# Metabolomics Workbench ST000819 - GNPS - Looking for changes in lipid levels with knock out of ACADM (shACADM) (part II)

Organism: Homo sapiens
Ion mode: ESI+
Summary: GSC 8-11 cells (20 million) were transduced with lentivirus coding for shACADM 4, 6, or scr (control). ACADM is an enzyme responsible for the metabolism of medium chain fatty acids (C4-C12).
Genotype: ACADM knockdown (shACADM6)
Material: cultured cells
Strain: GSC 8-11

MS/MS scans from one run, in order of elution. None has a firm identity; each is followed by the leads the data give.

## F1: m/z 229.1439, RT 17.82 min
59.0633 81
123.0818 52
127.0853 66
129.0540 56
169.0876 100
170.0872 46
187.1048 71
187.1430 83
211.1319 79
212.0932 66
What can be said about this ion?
Best ion formula, uncertain: C12H21O4+. This spectrum alone may not be enough to confirm it.

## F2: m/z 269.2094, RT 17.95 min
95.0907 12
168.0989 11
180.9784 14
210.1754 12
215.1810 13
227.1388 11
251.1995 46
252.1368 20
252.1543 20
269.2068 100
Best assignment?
Precursor loses H2O to 251.1995. No formula scored well. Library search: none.

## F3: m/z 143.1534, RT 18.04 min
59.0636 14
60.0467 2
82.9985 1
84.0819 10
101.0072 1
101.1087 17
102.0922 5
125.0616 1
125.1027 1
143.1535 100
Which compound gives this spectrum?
Best ion formula, uncertain: C8H19N2+. This spectrum alone may not be enough to confirm it.
